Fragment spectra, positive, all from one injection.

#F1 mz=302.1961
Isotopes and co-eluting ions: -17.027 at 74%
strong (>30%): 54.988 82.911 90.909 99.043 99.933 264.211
Ion formula probably C15H28NO5+. Much of the strong signal is not assigned to this ion. Elutes at 3.3 min. Energy setting: 30.

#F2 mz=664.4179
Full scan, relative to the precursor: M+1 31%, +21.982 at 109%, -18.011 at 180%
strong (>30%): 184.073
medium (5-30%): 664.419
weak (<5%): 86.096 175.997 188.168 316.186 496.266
Ion formula probably C33H63NO10P+. This ion alone may not settle the call. Elutes at 3.4 min. Energy setting: 30.
Peak formulas, by exact mass: 86.096 C5H12N+; 184.073 C5H15NO4P+; 496.266 C22H43NO9P+; 664.419 precursor

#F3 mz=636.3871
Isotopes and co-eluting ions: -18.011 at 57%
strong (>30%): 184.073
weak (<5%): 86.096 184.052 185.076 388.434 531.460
Ion formula probably C31H59NO10P+. Elutes at 3.3 min. Energy setting: 30.
Peak formulas, by exact mass: 86.096 C5H12N+; 184.073 C5H15NO4P+

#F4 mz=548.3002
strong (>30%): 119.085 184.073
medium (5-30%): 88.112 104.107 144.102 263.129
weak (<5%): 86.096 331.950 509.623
Ranked ion formulas (unconfirmed): C33H42NO6+ (73% of fragment height). Under C33H42NO6+: fragment formulas: 144.102 C7H14NO2+, 119.085 C9H11+, 104.107 C5H14NO+, 88.112 C5H14N+, 86.096 C5H12N+. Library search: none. The spectrum may be mixed. Elutes at 3.4 min. Energy setting: 30.

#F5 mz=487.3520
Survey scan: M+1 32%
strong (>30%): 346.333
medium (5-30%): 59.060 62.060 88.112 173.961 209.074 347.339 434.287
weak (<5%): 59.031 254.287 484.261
Mass differences fit C2H8NO4P to 346.333. Small ions: 88.112 C5H14N+, 62.060 C2H8NO+, 59.060 C2H7N2+. Ranked ion formulas (unconfirmed): C29H47N2O4+ (53% of fragment height). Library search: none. Elutes at 3.3 min. Energy setting: 30.

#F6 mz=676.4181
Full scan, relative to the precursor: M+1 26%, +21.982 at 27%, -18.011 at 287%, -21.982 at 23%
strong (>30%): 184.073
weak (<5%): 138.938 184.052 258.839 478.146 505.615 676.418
Ion formula probably C34H63NO10P+. Elutes at 3.3 min. Energy setting: 30.
Peak formulas, by exact mass: 184.073 C5H15NO4P+; 676.418 precursor

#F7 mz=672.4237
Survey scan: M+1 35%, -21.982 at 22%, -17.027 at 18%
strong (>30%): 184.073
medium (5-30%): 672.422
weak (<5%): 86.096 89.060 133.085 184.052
C35H63NO9P+; most likely C35H62NO9P as [M+H]+. No structure assigned. Class: Glycerophospholipids. Elutes at 3.3 min. Energy setting: 30.
Peak formulas, by exact mass: 184.073 C5H15NO4P+; 672.422 precursor

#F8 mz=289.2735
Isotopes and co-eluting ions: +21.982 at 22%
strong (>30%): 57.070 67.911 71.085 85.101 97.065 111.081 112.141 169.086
Composition C17H37O3+; not identified further. Elutes at 3.3 min. Energy setting: 30.
Peak formulas, by exact mass: 57.070 C4H9+; 71.085 C5H11+; 85.101 C6H13+; 97.065 C6H9O+; 111.081 C7H11O+

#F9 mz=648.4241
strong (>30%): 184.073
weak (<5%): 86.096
Ion formula probably C33H63NO9P+. The spectrum may be mixed. Elutes at 3.4 min. Energy setting: 30.
Peak formulas, by exact mass: 184.073 C5H15NO4P+

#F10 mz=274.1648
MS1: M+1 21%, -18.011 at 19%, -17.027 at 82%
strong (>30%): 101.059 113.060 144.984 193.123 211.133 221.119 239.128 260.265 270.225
Composition C13H24NO5+; not identified further. This scan alone may not settle the call. Elutes at 3.3 min. Energy setting: 30.
Peak formulas, by exact mass: 101.059 C5H9O2+; 113.060 C6H9O2+; 211.133 C12H19O3+; 239.128 C13H19O4+

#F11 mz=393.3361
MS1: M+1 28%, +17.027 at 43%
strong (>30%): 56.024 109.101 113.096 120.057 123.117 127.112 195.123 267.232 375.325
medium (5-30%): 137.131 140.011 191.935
Ion formula probably C25H45O3+. Elutes at 3.3 min. Energy setting: 30.
Peak formulas, by exact mass: 109.101 C8H13+; 113.096 C7H13O+; 120.057 C8H8O+•; 123.117 C9H15+; 127.112 C8H15O+; 375.325 C25H43O2+

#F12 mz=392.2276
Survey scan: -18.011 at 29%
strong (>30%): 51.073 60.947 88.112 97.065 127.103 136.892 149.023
Ion formula probably C18H34NO8+. This scan alone may not settle the call. Elutes at 3.3 min. Energy setting: 30.
Peak formulas, by exact mass: 88.112 C5H14N+; 97.065 C6H9O+; 149.023 C8H5O3+

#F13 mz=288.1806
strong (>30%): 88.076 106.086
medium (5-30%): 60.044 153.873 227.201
Composition C14H26NO5+; not identified further. This scan alone may not settle the call. The spectrum may be mixed. Elutes at 3.4 min. Energy setting: 30.
Peak formulas, by exact mass: 60.044 C2H6NO+; 88.076 C4H10NO+; 106.086 C4H12NO2+

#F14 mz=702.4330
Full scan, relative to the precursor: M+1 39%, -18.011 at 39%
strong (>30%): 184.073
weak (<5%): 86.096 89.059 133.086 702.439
A weak lead: PS 30:3, C36H64NO10P, [M+H]+. Elutes at 3.3 min. Energy setting: 30.
Peak formulas, by exact mass: 184.073 C5H15NO4P+; 702.439 precursor

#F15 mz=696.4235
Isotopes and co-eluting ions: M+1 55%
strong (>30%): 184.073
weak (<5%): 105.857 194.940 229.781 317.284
Ion formula probably C37H63NO9P+. This ion alone may not settle the call. Elutes at 3.4 min. Energy setting: 30.
Peak formulas, by exact mass: 184.073 C5H15NO4P+

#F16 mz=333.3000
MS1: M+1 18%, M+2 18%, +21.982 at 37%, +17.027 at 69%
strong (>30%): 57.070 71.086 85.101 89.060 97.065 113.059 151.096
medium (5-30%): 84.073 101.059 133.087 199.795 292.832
Tentatively 2-[2-(2-tridecoxyethoxy)ethoxy]ethanol, CCCCCCCCCCCCCOCCOCCOCCO or a related isomer (C19H40O4, [M+H]+). Class: Organooxygen compounds. Elutes at 3.3 min. Energy setting: 30.
Chance of each structure for C19H40O4 [M+H]+: 0.60 2-[2-(2-tridecoxyethoxy)ethoxy]ethanol, CCCCCCCCCCCCCOCCOCCOCCO; 0.40 not listed
Peak formulas, by exact mass: 57.070 C4H9+; 71.086 C5H11+; 85.101 C6H13+; 97.065 C6H9O+; 101.059 C5H9O2+; 113.059 C6H9O2+; 151.096 C6H15O4+

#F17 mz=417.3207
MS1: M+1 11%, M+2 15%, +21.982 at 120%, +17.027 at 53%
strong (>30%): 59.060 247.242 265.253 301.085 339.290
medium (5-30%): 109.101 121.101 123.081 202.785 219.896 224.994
C23H45O6+; most likely C23H44O6 as [M+H]+. No structure assigned. This scan alone may not settle the call. Elutes at 3.4 min. Energy setting: 30.
Peak formulas, by exact mass: 109.101 C8H13+; 121.101 C9H13+; 123.081 C8H11O+; 265.253 C18H33O+; 339.290 C21H39O3+

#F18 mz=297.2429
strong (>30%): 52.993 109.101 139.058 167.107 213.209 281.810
Composition C18H33O3+; not identified further. This scan alone may not settle the call. Much of the strong signal is not assigned to this ion. The spectrum may be mixed. Elutes at 3.4 min. Energy setting: 30.

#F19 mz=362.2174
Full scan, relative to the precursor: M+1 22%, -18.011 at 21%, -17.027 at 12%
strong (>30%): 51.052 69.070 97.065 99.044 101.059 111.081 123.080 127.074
C17H32NO7+; most likely C17H28O7 as [M+NH4]+. No structure assigned. This scan alone may not settle the call. Elutes at 3.3 min. Energy setting: 30.
Peak formulas, by exact mass: 69.070 C5H9+; 97.065 C6H9O+; 99.044 C5H7O2+; 101.059 C5H9O2+; 111.081 C7H11O+; 123.080 C8H11O+

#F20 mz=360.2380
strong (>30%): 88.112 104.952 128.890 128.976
Ion formula probably C18H34NO6+. This scan alone may not settle the call. The spectrum may be mixed. Elutes at 3.4 min. Energy setting: 30.

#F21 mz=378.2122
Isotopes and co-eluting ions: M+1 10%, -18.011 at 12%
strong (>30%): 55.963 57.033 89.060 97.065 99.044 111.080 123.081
C17H32NO8+; most likely C17H28O8 as [M+NH4]+. No structure assigned. Elutes at 3.3 min. Energy setting: 30.
Chance of each structure for C17H28O8 [M+NH4]+: 0.28 C(OCC(COCC1CO1)(COCC1CO1)COCC1CO1)C1CO1; 0.05 CCC(=O)OCC(COC(=O)CC)(COC(=O)CC)COC(=O)CC; 0.67 not listed
Peak formulas, by exact mass: 57.033 C3H5O+; 89.060 C4H9O2+; 97.065 C6H9O+; 99.044 C5H7O2+; 111.080 C7H11O+; 123.081 C8H11O+

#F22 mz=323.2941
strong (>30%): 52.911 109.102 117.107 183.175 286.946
Ion formula probably C21H39O2+. Much of the strong signal is not assigned to this ion. The spectrum may be mixed. Elutes at 3.3 min. Energy setting: 30.

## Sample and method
MS platform: Thermo Orbitrap ID-X Tribrid
Method: positive mode lipidomics, C18
Run type: pooled QC
Run details: material: Worms; chromatography: Reversed phase; Thermo Accucore Vanquish C18+ UHPLC (100 x 2.1mm, 1.5um)
Title: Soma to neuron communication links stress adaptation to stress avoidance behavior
